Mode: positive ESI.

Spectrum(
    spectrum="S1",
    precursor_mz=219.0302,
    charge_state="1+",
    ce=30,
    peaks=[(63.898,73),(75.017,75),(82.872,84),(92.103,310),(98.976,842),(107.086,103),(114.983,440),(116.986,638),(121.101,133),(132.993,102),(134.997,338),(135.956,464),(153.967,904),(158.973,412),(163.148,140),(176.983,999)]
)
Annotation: Reads as inorganic or metal-containing ion. The spectrum may be mixed. Elutes at 1.3 min.

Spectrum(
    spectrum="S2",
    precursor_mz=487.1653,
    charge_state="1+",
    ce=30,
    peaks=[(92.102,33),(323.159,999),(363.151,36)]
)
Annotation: Candidate ion formulas, none certain: C26H26F3N2O2S+ (72% of fragment height). If right, neutral C26H25F3N2O2S, [M+H]+. Elutes at 0.6 min.

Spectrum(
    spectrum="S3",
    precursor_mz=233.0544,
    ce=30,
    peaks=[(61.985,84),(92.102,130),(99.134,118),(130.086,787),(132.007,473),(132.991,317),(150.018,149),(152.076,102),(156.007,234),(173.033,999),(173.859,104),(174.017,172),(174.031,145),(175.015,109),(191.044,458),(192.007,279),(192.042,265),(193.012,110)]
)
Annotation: Neutral losses: C2H2O to 191.044, C2H4O2 to 173.033. The spectrum may be mixed. Elutes at 1.0 min.

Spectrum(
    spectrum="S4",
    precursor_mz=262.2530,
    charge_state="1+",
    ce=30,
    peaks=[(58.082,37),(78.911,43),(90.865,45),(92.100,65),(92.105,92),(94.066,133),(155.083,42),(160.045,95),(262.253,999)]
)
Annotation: Best ion formula, uncertain: C18H32N+. Elutes at 1.2 min.

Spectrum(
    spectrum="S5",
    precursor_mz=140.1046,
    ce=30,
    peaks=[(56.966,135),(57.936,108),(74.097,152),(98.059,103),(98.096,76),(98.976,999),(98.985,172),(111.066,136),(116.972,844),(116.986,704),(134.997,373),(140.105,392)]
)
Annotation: Unknown. The spectrum may be mixed. Elutes at 1.0 min.

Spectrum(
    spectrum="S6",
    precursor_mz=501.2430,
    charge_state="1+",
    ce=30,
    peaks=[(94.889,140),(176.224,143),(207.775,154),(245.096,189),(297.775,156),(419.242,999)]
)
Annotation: Candidate ion formulas, none certain: C30H36F3OS+ (48% of fragment height). Elutes at 0.8 min.

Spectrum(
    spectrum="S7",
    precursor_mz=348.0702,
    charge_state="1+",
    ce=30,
    peaks=[(50.348,119),(51.255,117),(71.749,138),(73.490,154),(86.620,153),(136.062,999),(152.067,156,"C3H10N3O4+"),(173.877,171),(305.647,153)]
)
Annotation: Ion C10H15N5O7P+, likely [M+H]+ of C10H14N5O7P; structure open. Elutes at 0.9 min.
Candidates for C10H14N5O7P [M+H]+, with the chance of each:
  2'-Adenylic acid, Nc1ncnc2c1ncn2C1OC(CO)C(O)C1OP(=O)(O)O 28%
  adenosine 5'-monophosphate, Nc1ncnc2c1ncn2C1OC(COP(=O)(O)O)C(O)C1O 5%
  3'-AMP, Nc1ncnc2c1ncn2C1OC(CO)C(OP(=O)(O)O)C1O 4%
  other 63%

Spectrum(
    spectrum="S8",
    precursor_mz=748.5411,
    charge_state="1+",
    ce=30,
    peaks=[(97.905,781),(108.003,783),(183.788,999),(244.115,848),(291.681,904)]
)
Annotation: Best ion formula, uncertain: C36H78NO14+. A better scan would help confirm this. Much of the strong signal is not assigned to this ion. Elutes at 1.2 min.

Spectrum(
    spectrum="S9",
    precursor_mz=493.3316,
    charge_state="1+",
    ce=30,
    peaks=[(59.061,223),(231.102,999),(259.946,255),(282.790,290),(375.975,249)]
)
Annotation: Candidate ion formulas, none certain: C32H45O4+ (33% of fragment height). Elutes at 1.2 min.

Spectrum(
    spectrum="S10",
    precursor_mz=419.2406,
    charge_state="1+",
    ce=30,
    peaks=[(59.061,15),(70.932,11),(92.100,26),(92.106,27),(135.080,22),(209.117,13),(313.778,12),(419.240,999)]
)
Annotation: The ion is C22H36NaO6+. This ion alone may not settle the call. Elutes at 0.7 min.

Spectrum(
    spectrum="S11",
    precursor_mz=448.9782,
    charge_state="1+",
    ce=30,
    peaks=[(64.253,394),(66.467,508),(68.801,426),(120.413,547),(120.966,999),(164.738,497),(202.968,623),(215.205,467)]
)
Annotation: Reads as inorganic or metal-containing ion. A better scan would help confirm this. Elutes at 0.8 min.

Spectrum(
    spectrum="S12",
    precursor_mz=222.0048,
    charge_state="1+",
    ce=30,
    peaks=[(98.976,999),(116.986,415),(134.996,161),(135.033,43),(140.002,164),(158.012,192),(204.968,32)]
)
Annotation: Reads as calcium adduct ion (CaC5H10O7+). The spectrum may be mixed. Elutes at 0.8 min.

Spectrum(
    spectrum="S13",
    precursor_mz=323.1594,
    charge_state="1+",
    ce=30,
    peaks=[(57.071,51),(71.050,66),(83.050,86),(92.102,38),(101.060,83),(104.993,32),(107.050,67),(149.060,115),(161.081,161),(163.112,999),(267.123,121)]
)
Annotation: Unknown. The spectrum may be mixed. Elutes at 0.8 min.

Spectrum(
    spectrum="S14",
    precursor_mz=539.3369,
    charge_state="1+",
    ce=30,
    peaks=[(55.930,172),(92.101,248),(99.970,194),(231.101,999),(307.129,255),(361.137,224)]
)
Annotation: Candidate ion formulas, none certain: C27H48N4O5P+ (45% of fragment height). Elutes at 1.2 min.

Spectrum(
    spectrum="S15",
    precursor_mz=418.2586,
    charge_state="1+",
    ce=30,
    peaks=[(77.896,84),(92.101,107),(92.106,109),(117.055,141,"C5H9O3+"),(120.157,83),(135.080,600,"C9H11O+"),(161.096,101,"C11H13O+"),(168.949,103),(191.107,999,"C12H15O2+"),(209.117,565),(331.295,93)]
)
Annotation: Best ion formula, uncertain: C24H36NO5+. A better scan would help confirm this. Elutes at 1.2 min.
Candidates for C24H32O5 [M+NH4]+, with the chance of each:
  CC(C)OCC(O)COc1ccc(C(C)(C)c2ccc(OCC3CO3)cc2)cc1 (in silico) 10%
  other 90%

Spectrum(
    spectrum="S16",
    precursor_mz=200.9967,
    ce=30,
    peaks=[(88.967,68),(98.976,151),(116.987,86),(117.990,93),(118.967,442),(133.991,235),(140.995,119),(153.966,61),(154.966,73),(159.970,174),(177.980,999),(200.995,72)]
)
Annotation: Reads as inorganic or metal-containing ion. The spectrum may be mixed. Elutes at 1.0 min.

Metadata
Species: Homo sapiens
Mass spectrometer: Thermo Q Exactive Orbitrap
Extract: MeOH:MeCN:H2O (5:3:2)
Method: lipidomics, positive mode
Material: cultured CD34+-derived reticulocytes
Dataset: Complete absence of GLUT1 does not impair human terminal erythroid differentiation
